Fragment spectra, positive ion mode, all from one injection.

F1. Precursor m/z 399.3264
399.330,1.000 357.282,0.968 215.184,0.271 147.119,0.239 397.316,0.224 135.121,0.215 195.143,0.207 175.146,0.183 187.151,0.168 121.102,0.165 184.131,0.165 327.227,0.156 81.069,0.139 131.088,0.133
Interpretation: Ion formula probably C27H43O2+. Elutes at 6.7 min.

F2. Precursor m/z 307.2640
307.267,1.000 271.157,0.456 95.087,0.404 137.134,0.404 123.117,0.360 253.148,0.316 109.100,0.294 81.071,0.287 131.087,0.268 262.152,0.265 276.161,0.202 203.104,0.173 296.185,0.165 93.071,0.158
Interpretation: Small ions: 137.134 C10H17+, 95.087 C7H11+, 93.071 C7H9+, 81.071 C6H9+. Elutes at 6.8 min.

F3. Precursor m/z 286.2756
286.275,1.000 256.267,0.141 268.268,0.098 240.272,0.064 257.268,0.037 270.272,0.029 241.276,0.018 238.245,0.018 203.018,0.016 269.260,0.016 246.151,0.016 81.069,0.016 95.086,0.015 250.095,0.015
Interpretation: Ion formula probably C17H36NO2+. Elutes at 6.9 min.

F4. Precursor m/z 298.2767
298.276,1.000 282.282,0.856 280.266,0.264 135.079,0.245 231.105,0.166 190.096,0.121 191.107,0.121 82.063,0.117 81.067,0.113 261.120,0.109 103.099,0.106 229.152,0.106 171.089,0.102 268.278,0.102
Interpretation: Composition C18H36NO2+; not identified further. A better scan would help confirm this. Elutes at 6.9 min.

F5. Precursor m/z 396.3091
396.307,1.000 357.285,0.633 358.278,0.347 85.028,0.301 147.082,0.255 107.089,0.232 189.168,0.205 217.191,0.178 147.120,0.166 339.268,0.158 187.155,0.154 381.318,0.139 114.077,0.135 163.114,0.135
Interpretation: Ion formula probably C23H42NO4+. A better scan would help confirm this. Elutes at 6.9 min.

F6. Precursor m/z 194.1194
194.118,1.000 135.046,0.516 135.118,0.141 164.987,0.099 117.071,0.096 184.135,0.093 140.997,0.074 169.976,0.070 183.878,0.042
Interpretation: Composition C11H16NO2+; not identified further. A better scan would help confirm this. Elutes at 7.0 min.
Fragment ions: 194.118: precursor; 135.118: C10H15+ (loss of CHNO2); 135.046: C8H7O2+ (loss of C3H9N); 117.071: C9H9+ (loss of C2H7NO2)

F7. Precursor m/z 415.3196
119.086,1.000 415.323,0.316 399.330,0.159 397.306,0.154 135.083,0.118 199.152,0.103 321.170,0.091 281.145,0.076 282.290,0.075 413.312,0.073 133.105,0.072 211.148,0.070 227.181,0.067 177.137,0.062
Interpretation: Ion formula probably C27H43O3+. Elutes at 7.0 min.
Fragment ions: 415.323: precursor; 397.306: C27H41O2+ (loss of H2O); 227.181: C17H23+; 211.148: C16H19+; 119.086: C9H11+

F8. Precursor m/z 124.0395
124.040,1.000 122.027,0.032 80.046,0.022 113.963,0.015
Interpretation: Composition C6H6NO2+; not identified further. A better scan would help confirm this. Elutes at 7.1 min.

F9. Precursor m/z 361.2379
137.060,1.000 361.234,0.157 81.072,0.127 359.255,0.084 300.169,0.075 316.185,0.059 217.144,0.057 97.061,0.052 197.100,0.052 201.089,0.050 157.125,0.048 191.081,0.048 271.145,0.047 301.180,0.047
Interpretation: Ion formula probably C22H33O4+. Elutes at 7.1 min.
Fragment ions: 361.234: precursor; 301.180: C19H25O3+ (loss of C3H8O); 217.144: C11H21O4+; 137.060: C8H9O2+

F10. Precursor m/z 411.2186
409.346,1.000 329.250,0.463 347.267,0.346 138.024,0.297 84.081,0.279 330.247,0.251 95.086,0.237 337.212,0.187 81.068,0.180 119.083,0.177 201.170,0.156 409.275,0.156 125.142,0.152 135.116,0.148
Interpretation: Small ions: 95.086 C7H11+, 84.081 C5H10N+. Elutes at 7.1 min.

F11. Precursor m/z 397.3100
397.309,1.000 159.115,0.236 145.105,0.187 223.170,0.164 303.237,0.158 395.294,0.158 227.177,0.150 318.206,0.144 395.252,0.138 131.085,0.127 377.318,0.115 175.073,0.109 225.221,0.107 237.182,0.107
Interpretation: Ion formula probably C27H41O2+. A better scan would help confirm this. Elutes at 7.1 min.

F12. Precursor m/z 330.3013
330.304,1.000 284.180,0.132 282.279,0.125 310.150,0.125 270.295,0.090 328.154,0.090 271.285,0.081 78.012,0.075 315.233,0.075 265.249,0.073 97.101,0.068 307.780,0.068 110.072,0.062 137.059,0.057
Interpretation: Small ions: 97.101 C7H13+. Elutes at 7.2 min.

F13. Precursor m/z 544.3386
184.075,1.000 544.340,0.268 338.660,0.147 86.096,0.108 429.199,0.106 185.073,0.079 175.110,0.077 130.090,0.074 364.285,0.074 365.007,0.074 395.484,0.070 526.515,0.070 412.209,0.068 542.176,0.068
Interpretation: Ion formula probably C28H51NO7P+. Likely class: Glycerophospholipids. Elutes at 7.2 min.
Fragment ions: 544.340: precursor; 364.285: C22H38NO3+; 175.110: C12H15O+; 86.096: C5H12N+

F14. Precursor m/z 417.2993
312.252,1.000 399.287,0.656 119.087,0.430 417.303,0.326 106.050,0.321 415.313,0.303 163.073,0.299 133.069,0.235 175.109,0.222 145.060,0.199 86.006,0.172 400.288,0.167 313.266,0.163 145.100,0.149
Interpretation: Likely formula C21H40N2O6 ([M+H]+, ion C21H41N2O6+). Likely class: Carboxylic acids and derivatives. A better scan would help confirm this. Elutes at 7.3 min.
Candidates for C21H40N2O6 [M+H]+, with the chance of each: CCCCCCCCCCCCCC(O)CC(=O)NCC(=O)NC(CO)C(=O)O (in silico), p=0.16; CC(C)CCCCCCCCCCC(O)CC(=O)NCC(=O)NC(CO)C(=O)O (in silico), p=0.03; other, p=0.81
Fragment ions: 399.287: C21H39N2O5+ (loss of H2O); 312.252: C18H34NO3+; 175.109: C7H15N2O3+; 163.073: C5H11N2O4+; 145.100: C11H13+; 145.060: C5H9N2O3+; 119.087: C9H11+; 106.050: C3H8NO3+

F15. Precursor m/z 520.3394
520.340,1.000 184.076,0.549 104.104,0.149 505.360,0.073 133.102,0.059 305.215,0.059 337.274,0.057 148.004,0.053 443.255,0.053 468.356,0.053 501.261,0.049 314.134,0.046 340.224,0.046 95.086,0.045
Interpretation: A weak lead: LPC 18:2, C26H50NO7P, [M+H]+. Elutes at 7.3 min.
Fragment ions: 520.340: precursor; 443.255: C23H40O6P+ (loss of C3H11NO); 340.224: C15H35NO5P+; 337.274: C21H37O3+; 314.134: C11H25NO7P+; 184.076: C12H10NO+; 133.102: C10H13+; 95.086: C7H11+

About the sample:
Sample origin: Mus musculus
MS platform: maXis
Strain: C57Bl/6
Method: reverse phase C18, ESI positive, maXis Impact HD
Treatment: high-fat diet
Extract: ethanol-water (9:1)
Health: NASH, obese, no b or t cells
Material: feces
Antibiotics: none
Time: 6 months
Title: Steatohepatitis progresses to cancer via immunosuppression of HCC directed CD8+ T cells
